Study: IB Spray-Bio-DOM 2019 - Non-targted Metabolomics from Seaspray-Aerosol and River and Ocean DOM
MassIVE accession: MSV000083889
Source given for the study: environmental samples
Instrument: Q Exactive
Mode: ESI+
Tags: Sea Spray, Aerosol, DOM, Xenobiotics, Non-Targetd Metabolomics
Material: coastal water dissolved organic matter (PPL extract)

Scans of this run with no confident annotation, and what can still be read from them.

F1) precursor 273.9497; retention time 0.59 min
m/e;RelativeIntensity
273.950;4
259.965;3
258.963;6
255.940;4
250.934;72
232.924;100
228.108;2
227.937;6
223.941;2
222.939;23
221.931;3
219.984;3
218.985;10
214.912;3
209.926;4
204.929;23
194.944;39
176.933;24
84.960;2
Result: Likely inorganic or metal-containing ion.

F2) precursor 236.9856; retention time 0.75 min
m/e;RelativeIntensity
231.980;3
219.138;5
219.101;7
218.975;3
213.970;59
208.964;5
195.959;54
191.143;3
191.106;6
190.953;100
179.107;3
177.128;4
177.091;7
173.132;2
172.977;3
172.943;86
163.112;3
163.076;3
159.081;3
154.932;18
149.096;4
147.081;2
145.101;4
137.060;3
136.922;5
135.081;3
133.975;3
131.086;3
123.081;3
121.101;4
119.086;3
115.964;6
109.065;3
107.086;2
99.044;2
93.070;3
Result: Likely inorganic or metal-containing ion.

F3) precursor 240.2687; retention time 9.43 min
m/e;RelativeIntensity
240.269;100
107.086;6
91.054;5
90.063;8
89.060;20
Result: Tentative composition C16H34N+. Possibly formed in the source.

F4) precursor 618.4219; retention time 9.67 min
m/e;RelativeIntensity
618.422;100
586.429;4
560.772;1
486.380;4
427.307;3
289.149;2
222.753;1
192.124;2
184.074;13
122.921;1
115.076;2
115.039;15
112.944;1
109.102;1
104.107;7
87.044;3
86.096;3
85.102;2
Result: Mass differences fit C5H8O4 to 486.380. By mass alone: 115.076 C6H11O2+, 115.039 C5H7O3+, 104.107 C5H14NO+, 87.044 C4H7O2+, 86.096 C5H12N+, 85.102 C6H13+. Possible markers: 104.107 (choline).

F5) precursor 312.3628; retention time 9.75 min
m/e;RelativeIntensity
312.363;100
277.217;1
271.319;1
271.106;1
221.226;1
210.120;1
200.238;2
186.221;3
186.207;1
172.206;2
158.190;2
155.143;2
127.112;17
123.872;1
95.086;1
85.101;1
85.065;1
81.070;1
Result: Tentative composition C21H46N+.

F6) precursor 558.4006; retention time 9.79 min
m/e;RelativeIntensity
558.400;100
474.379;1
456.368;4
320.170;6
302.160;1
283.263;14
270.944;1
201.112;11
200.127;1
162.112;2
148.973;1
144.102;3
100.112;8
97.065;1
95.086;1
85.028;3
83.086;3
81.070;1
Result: Ranked ion formulas (unconfirmed): C30H56NO8+ 0.87. Under C30H56NO8+: peaks explained: 474.379 C26H52NO6+, 456.368 C26H50NO5+, 320.170 C14H26NO7+, 302.160 C14H24NO6+, 283.263 C18H35O2+, 201.112 C10H17O4+, 162.112 C7H16NO3+, 144.102 C7H14NO2+, 100.112 C6H14N+, 97.065 C6H9O+, 95.086 C7H11+, 85.028 C4H5O2+, 83.086 C6H11+, 81.070 C6H9+.

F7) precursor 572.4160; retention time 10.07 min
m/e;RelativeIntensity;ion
572.415;100;C31H58NO8+ precursor
504.390;1;C27H54NO7+ (C4H4O lost)
484.398;1;
474.375;2;
456.369;3;C26H50NO5+
414.409;1;C29H52N+
400.280;1;
334.187;5;C15H28NO7+
320.167;3;
316.175;2;
283.264;21;C18H35O2+
250.129;1;C10H20NO6+
236.149;1;
215.128;18;C11H19O4+
200.128;1;C10H18NO3+
169.110;1;
144.102;3;C7H14NO2+
125.096;1;
123.117;1;
100.112;5;C6H14N+
99.044;2;C5H7O2+
97.101;2;C7H13+
97.065;1;C6H9O+
95.086;1;C7H11+
93.070;1;C7H9+
85.101;1;
84.050;1;
83.086;1;C6H11+
81.070;2;C6H9+
79.054;1;C6H7+
78.003;1;
Result: Tentative composition C31H58NO8+.

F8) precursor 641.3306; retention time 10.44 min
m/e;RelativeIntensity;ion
641.330;32;C34H50NaO10+ precursor
624.327;15;C34H49NaO9+•
623.321;8;C34H48NaO9+ (H2O lost)
608.337;27;
595.325;7;C33H48NaO8+ (CH2O2 lost)
581.312;7;C34H45O8+ (H5NaO2 lost)
520.120;4;
516.477;12;
500.447;11;
498.469;6;
490.359;4;
482.437;5;
432.213;12;C22H33NaO7+•
373.199;14;C20H30NaO5+
345.167;12;C18H26NaO5+
329.174;16;C18H26NaO4+
312.299;11;
311.294;6;
287.127;7;
285.146;4;
284.267;75;
283.264;100;C18H35O2+
262.253;5;
260.238;5;
256.235;9;
255.231;9;
197.079;11;C8H14NaO4+
184.074;7;
169.047;8;C6H10NaO4+
153.052;4;C6H10NaO3+
115.087;7;
109.101;7;C8H13+
104.107;18;
95.086;12;C7H11+
81.070;12;C6H9+
79.055;4;
Result: Tentative composition C34H50NaO10+.

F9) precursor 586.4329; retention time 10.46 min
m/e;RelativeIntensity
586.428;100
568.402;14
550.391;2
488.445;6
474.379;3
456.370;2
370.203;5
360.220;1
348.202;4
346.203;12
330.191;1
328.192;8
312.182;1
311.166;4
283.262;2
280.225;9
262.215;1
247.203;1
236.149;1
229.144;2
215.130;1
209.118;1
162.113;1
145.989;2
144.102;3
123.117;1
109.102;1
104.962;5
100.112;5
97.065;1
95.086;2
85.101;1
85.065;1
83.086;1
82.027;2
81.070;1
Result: By mass alone: 162.113 C7H16NO3+, 144.102 C7H14NO2+, 109.102 C8H13+, 100.112 C6H14N+, 97.065 C6H9O+, 95.086 C7H11+, 85.065 C5H9O+, 81.070 C6H9+.

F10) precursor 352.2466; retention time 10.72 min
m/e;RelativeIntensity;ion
352.249;3;C18H35NNaO4+ precursor
350.232;3;
210.111;20;C9H17NNaO3+
194.116;85;C9H17NNaO2+
192.100;5;C9H15NNaO2+
180.100;13;C8H15NNaO2+
165.113;21;C7H17O4+
164.105;4;
150.089;22;C7H13NNaO+
136.074;7;C6H11NNaO+
124.037;2;
122.058;6;C5H9NNaO+
113.009;3;
108.042;7;C4H7NNaO+
95.034;3;
94.027;25;C3H5NNaO+
81.019;100;CH5O4+
Result: Ion C18H35NNaO4+, likely [M+Na]+ of C18H35NO4; structure open.
Candidates for C18H35NO4 [M+Na]+, with the chance of each: CCCCCCCCC1OOC(CCCCCCCC(N)=O)O1 (in silico) 19%; not listed 81%
